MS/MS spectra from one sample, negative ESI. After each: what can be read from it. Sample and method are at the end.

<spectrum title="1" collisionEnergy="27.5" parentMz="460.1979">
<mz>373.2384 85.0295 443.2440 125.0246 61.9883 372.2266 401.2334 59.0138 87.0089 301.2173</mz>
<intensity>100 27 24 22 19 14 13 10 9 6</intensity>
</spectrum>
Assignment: Small ions: 125.0246 C6H5O3-, 87.0089 C3H3O3-, 85.0295 C4H5O2-, 59.0138 C2H3O2-. Formula: undetermined. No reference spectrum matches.

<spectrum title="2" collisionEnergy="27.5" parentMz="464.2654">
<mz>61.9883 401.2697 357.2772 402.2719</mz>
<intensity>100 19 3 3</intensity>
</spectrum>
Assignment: Best ion formula, uncertain: C25H38NO7-.

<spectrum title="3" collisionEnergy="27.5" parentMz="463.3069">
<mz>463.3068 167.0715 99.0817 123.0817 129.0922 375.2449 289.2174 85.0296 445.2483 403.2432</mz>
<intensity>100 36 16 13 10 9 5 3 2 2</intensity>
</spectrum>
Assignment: Best ion formula, uncertain: C27H43O6-.
Peak assignments: 85.0296: C4H5O2-; 99.0817: C6H11O-; 123.0817: C8H11O-; 129.0922: C7H13O2-; 167.0715: C9H11O3-; 289.2174: C19H29O2-; 463.3068: C27H43O6- precursor

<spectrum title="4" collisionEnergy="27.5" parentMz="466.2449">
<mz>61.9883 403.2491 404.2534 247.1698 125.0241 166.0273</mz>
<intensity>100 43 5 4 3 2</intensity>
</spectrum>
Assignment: Best ion formula, uncertain: C24H36NO8-.

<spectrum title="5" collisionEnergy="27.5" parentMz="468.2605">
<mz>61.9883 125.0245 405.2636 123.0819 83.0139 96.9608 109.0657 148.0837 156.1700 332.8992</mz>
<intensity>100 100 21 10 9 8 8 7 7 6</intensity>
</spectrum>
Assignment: Tentative formulas, best first: C24H38NO8- 0.85. Assuming C24H38NO8-: fragment formulas: 125.0245 C6H5O3-, 123.0819 C8H11O-, 109.0657 C7H9O-, 83.0139 C4H3O2-. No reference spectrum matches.

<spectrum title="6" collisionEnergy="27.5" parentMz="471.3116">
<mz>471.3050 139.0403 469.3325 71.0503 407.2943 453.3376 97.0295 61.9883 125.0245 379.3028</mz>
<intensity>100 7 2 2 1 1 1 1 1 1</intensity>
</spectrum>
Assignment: Small ions: 139.0403 C7H7O3-, 125.0245 C6H5O3-, 97.0295 C5H5O2-, 71.0503 C4H7O-. Formula: undetermined. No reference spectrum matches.

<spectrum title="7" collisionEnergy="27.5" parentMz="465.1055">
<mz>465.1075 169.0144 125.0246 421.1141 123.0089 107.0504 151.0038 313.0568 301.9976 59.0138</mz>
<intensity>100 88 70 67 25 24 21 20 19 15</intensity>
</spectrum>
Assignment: Small ions: 125.0246 C6H5O3-, 107.0504 C7H7O-, 59.0138 C2H3O2-. Formula: undetermined. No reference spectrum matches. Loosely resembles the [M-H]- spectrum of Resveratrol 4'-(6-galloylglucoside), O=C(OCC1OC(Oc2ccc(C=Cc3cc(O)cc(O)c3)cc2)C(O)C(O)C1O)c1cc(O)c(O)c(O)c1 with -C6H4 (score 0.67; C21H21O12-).

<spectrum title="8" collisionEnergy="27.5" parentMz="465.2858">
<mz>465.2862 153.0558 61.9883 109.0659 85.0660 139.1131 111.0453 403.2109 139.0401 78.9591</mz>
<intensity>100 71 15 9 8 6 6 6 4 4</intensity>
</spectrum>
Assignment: Small ions: 153.0558 C8H9O3-, 139.1131 C9H15O-, 139.0401 C7H7O3-, 111.0453 C6H7O2-, 109.0659 C7H9O-, 85.0660 C5H9O-. Formula: undetermined. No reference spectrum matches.

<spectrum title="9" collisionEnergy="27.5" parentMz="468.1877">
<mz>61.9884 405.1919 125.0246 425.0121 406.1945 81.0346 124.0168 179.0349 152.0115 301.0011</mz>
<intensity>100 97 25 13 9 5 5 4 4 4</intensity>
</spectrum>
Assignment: Best ion formula, uncertain: C22H30NO10-.
Peak assignments: 81.0346: C5H5O-; 125.0246: C6H5O3-; 179.0349: C9H7O4-

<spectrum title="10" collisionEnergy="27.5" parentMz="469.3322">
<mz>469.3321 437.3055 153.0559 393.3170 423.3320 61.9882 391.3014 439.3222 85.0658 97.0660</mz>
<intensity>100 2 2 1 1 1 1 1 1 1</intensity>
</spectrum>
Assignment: Ion formula C30H45O4-; adduct and structure open.
Peak assignments: 85.0658: C5H9O-; 97.0660: C6H9O-; 153.0559: C8H9O3-; 391.3014: C28H39O-; 393.3170: C28H41O-; 439.3222: C29H43O3-; 469.3321: C30H45O4- precursor

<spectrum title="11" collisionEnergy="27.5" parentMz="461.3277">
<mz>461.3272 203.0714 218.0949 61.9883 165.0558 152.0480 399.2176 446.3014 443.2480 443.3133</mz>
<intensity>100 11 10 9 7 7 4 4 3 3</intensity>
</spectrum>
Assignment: Best ion formula, uncertain: C28H45O5-.
Peak assignments: 152.0480: C8H8O3-•; 165.0558: C9H9O3-; 203.0714: C12H11O3-; 218.0949: C13H14O3-•; 461.3272: C28H45O5- precursor

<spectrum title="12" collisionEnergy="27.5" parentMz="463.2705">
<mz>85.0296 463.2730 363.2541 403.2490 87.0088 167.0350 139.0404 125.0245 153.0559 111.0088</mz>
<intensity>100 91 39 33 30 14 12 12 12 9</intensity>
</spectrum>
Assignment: Losses from the precursor: C2H4O2 to 403.2490. Tentative formulas, best first: C26H39O7- 0.86. Assuming C26H39O7-: fragment formulas: 403.2490 C24H35O5-, 363.2541 C22H35O4-, 167.0350 C8H7O4-, 153.0559 C8H9O3-, 139.0404 C7H7O3-, 125.0245 C6H5O3-, 111.0088 C5H3O3-, 87.0088 C3H3O3-, 85.0296 C4H5O2-. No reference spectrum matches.

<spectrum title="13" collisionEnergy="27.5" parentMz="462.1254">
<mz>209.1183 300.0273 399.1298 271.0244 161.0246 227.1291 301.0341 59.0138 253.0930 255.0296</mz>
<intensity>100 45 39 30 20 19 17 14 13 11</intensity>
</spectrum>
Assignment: Small ions: 59.0138 C2H3O2-. Formula: undetermined. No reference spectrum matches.

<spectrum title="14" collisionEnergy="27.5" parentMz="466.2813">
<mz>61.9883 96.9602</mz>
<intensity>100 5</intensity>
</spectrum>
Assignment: Best ion formula, uncertain: C25H40NO7-.

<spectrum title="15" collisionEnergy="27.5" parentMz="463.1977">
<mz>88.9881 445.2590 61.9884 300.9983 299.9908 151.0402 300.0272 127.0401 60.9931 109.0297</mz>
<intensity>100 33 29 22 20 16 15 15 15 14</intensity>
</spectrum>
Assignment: Best ion formula, uncertain: C24H31O9-.
Peak assignments: 60.9931: CHO3-; 88.9881: C2HO4-; 109.0297: C6H5O2-; 127.0401: C6H7O3-; 151.0402: C8H7O3-

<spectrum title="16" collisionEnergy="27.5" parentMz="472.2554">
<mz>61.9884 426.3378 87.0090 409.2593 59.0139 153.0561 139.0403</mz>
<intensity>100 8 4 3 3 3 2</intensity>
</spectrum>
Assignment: Tentative formulas, best first: C23H38NO9- 0.85. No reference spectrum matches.

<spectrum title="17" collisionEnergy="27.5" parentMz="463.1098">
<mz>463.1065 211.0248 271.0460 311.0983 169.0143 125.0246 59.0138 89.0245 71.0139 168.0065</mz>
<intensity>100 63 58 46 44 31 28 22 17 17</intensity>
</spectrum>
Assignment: Tentative formulas, best first: C18H23O14- 0.89; C21H24N2O6PS- 0.09. The first would be C18H24O14 as [M-H]-. Assuming C18H23O14-: assigned ions: 311.0983 C11H19O10-, 271.0460 C11H11O8-, 211.0248 C9H7O6-, 169.0143 C7H5O5-, 125.0246 C6H5O3-, 89.0245 C3H5O3-, 71.0139 C3H3O2-, 59.0138 C2H3O2-. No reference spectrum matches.

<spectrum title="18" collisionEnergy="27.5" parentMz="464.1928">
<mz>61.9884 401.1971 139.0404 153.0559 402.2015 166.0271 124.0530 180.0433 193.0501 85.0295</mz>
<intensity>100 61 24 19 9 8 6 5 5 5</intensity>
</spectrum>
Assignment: Small ions: 153.0559 C8H9O3-, 139.0404 C7H7O3-. Formula: undetermined. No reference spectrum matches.

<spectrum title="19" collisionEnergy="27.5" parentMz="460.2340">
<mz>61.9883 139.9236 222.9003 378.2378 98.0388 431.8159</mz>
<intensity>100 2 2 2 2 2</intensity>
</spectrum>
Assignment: Tentative formulas, best first: C25H34NO7- 0.64. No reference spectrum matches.

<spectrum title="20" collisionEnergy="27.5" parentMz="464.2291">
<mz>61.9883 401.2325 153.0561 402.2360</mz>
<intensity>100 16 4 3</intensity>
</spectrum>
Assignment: Best ion formula, uncertain: C24H34NO8-.

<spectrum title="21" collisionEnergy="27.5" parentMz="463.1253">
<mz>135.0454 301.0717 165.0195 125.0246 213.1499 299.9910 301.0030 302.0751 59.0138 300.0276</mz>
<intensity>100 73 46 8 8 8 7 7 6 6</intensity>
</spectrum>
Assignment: Tentatively COc1cc(O)c2c(c1)OC(c1ccc(O)c(OC3OC(CO)C(O)C(O)C3O)c1)CC2=O or a related isomer (C22H24O11, [M-H]-).
Peak assignments: 59.0138: C2H3O2-; 125.0246: C6H5O3-; 135.0454: C8H7O2-; 165.0195: C8H5O4-; 301.0717: C16H13O6-

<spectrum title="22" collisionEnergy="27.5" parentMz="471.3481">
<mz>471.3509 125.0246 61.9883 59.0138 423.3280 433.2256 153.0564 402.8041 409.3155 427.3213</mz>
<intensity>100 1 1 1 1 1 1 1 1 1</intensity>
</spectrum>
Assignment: Best ion formula, uncertain: C30H47O4-.
Peak assignments: 59.0138: C2H3O2-; 125.0246: C6H5O3-; 153.0564: C8H9O3-; 423.3280: C29H43O2-; 427.3213: C28H43O3-; 471.3509: C30H47O4- precursor

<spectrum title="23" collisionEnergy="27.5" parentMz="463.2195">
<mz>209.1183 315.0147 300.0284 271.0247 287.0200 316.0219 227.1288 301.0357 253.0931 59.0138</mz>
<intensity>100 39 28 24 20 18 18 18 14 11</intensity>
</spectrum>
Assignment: Small ions: 59.0138 C2H3O2-. Formula: undetermined. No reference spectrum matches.

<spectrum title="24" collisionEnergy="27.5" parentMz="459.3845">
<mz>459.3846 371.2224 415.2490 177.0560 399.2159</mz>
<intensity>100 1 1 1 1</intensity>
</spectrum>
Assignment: Ion formula C30H51O3-; adduct and structure open.

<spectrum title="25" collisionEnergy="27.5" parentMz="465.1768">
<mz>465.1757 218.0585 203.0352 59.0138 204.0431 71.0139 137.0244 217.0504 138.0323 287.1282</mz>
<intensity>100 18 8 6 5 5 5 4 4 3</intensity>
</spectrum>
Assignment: Likely formula C23H30O10 ([M-H]-, ion C23H29O10-).
Peak assignments: 59.0138: C2H3O2-; 71.0139: C3H3O2-; 137.0244: C7H5O3-; 138.0323: C7H6O3-•; 203.0352: C11H7O4-; 204.0431: C11H8O4-•; 217.0504: C12H9O4-; 218.0585: C12H10O4-•; 465.1757: C23H29O10- precursor

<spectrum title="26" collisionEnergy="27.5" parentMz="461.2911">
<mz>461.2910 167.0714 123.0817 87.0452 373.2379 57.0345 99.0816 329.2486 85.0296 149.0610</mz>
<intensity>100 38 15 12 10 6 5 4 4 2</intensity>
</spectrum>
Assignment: Best ion formula, uncertain: C27H41O6-.
Peak assignments: 57.0345: C3H5O-; 85.0296: C4H5O2-; 87.0452: C4H7O2-; 99.0816: C6H11O-; 123.0817: C8H11O-; 149.0610: C9H9O2-; 167.0714: C9H11O3-; 329.2486: C22H33O2-; 461.2910: C27H41O6- precursor

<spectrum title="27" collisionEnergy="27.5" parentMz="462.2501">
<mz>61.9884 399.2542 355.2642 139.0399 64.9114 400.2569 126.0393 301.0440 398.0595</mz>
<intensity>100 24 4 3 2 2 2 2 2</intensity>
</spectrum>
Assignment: Best ion formula, uncertain: C25H36NO7-.

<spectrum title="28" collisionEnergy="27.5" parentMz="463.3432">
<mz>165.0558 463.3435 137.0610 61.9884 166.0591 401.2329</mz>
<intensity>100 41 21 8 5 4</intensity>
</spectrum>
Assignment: Best ion formula, uncertain: C28H47O5-.
Peak assignments: 137.0610: C8H9O2-; 165.0558: C9H9O3-; 463.3435: C28H47O5- precursor

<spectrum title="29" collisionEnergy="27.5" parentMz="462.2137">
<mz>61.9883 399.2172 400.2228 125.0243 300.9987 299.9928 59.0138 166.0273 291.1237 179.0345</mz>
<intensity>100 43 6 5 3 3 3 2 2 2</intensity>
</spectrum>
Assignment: Best ion formula, uncertain: C24H32NO8-.
Peak assignments: 125.0243: C6H5O3-

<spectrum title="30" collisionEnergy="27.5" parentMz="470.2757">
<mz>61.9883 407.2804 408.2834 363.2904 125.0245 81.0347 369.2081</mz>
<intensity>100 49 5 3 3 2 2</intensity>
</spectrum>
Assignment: Tentative formulas, best first: C24H40NO8- 0.88. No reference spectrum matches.

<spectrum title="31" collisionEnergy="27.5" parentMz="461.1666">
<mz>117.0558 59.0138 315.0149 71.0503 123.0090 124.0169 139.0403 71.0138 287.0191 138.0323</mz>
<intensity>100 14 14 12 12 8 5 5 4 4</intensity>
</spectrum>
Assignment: Likely formula C20H30O12 ([M-H]-, ion C20H29O12-).
Peak assignments: 59.0138: C2H3O2-; 71.0138: C3H3O2-; 71.0503: C4H7O-; 117.0558: C5H9O3-; 139.0403: C7H7O3-

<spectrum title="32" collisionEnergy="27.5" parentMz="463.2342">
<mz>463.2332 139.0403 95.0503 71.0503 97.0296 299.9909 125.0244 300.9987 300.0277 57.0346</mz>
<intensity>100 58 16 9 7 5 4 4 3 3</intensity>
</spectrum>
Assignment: Likely formula C25H36O8 ([M-H]-, ion C25H35O8-).
Peak assignments: 57.0346: C3H5O-; 71.0503: C4H7O-; 95.0503: C6H7O-; 97.0296: C5H5O2-; 125.0244: C6H5O3-; 139.0403: C7H7O3-; 463.2332: C25H35O8- precursor

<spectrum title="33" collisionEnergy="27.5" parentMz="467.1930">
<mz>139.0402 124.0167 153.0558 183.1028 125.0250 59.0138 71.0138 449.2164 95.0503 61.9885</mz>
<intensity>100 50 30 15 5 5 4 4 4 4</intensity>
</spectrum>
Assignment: Likely formula C23H32O10 ([M-H]-, ion C23H31O10-).
Peak assignments: 59.0138: C2H3O2-; 71.0138: C3H3O2-; 124.0167: C6H4O3-•; 125.0250: C6H5O3-; 139.0402: C7H7O3-; 153.0558: C8H9O3-; 183.1028: C10H15O3-

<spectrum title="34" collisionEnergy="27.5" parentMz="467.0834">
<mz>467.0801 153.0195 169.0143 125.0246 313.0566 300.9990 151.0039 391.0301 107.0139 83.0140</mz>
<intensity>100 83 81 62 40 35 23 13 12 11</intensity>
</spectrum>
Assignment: Small ions: 125.0246 C6H5O3-, 83.0140 C4H3O2-. Tentative formulas, best first: C14H20N4O12P- 0.11. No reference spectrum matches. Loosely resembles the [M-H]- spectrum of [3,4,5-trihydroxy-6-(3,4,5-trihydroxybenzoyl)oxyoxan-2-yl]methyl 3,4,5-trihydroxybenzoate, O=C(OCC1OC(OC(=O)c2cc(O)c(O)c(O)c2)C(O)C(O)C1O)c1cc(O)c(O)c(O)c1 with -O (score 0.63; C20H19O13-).

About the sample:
Study organism: Syzygium hancei
Acquired on: Q Exactive
Project: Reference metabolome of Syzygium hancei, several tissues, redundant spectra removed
